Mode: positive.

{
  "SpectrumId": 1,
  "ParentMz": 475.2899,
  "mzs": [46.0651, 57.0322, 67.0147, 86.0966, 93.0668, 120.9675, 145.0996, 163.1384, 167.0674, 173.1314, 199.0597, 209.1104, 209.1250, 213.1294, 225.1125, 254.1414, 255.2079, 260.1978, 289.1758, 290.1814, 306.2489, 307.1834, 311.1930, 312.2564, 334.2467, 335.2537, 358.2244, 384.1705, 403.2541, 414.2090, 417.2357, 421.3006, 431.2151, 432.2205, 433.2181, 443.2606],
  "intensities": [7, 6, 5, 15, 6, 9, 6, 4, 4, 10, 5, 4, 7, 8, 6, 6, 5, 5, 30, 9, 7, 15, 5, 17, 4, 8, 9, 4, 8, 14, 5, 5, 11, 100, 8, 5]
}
By mass alone: 86.0966 C5H12N+, 46.0651 C2H8N+.

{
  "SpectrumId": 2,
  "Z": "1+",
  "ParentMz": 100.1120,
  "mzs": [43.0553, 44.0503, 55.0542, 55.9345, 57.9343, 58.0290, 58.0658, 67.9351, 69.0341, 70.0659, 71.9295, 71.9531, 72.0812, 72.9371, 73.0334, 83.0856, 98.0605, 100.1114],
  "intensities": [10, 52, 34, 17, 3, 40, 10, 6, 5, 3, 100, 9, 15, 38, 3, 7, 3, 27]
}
Best ion formula, uncertain: C6H14N+. The call may need more than this one scan. Some main peaks are unassigned, so the spectrum may be mixed.

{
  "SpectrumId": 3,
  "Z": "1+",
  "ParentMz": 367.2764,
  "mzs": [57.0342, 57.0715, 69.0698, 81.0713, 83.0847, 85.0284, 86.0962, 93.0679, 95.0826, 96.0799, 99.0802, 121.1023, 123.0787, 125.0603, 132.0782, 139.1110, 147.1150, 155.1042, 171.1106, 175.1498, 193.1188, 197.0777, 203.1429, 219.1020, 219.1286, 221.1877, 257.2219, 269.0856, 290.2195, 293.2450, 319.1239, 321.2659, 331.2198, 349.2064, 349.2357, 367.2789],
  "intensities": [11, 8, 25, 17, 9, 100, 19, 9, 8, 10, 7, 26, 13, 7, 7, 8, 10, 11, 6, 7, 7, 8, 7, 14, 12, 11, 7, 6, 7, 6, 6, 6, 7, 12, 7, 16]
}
By mass alone: 99.0802 C6H11O+, 86.0962 C5H12N+, 85.0284 C4H5O2+, 69.0698 C5H9+.

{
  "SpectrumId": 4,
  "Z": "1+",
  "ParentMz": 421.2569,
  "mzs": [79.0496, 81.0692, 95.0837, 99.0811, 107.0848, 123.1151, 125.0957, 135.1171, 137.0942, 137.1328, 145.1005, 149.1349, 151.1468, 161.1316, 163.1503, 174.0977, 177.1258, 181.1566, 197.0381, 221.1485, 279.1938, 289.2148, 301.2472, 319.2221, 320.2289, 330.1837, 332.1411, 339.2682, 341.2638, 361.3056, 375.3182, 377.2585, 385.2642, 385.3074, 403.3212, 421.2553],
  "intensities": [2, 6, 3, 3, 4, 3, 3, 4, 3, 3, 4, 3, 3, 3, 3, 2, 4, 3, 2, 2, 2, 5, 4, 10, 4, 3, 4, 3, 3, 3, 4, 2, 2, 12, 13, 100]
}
Neutral losses: C5H8O4 to 289.2148. By mass alone: 145.1005 C11H13+, 135.1171 C10H15+, 125.0957 C8H13O+.

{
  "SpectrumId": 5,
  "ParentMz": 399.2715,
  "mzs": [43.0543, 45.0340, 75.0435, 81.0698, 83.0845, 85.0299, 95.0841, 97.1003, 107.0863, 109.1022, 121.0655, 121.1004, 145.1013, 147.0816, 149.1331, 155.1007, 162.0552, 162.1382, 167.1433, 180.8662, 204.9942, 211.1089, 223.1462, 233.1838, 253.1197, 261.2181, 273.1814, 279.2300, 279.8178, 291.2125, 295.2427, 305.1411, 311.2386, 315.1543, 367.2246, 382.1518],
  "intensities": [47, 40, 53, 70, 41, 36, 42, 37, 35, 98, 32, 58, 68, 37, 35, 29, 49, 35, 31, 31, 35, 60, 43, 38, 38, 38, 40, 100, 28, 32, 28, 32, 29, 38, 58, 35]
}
By mass alone: 145.1013 C11H13+, 81.0698 C6H9+, 75.0435 C3H7O2+, 43.0543 C3H7+.

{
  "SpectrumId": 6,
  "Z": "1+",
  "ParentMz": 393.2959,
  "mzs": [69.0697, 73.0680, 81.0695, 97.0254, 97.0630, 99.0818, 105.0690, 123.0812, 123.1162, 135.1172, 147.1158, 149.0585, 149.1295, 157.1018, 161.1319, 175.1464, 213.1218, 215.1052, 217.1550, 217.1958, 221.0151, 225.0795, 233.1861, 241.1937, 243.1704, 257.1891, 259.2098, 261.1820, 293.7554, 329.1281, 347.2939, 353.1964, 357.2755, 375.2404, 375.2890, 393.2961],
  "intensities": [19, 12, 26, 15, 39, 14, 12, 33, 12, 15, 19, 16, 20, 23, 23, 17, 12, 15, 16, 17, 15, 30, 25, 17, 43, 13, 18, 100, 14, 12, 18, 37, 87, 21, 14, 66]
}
Neutral losses: 2 H2O to 357.2755. By mass alone: 161.1319 C12H17+, 123.1162 C9H15+, 81.0695 C6H9+, 69.0697 C5H9+.

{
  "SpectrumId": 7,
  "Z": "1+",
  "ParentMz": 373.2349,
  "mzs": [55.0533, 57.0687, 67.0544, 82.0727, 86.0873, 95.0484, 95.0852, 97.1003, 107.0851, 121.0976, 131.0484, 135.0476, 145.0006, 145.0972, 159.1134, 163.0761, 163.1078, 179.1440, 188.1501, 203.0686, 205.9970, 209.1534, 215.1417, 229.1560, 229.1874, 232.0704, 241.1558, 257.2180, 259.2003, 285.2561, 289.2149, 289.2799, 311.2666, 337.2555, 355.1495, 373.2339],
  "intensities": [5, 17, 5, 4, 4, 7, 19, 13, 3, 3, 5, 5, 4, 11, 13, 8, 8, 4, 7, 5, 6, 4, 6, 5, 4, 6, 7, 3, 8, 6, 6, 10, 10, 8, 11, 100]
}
Likely formula C21H34O4 ([M+Na]+, ion C21H34NaO4+).

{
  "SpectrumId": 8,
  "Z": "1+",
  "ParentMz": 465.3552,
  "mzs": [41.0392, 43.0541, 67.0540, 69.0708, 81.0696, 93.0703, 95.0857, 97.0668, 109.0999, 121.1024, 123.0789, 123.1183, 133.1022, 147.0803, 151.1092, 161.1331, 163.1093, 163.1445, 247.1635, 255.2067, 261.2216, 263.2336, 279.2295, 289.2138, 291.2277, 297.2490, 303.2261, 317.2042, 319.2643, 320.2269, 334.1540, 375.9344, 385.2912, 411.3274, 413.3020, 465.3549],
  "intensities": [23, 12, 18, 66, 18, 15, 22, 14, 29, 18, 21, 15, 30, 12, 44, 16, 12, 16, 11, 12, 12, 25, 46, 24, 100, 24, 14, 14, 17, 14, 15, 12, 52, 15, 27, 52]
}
By mass alone: 95.0857 C7H11+, 81.0696 C6H9+, 67.0540 C5H7+, 43.0541 C3H7+.

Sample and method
Species: Homo sapiens
Instrument: 6545 Q-TOF LC/MS
Project: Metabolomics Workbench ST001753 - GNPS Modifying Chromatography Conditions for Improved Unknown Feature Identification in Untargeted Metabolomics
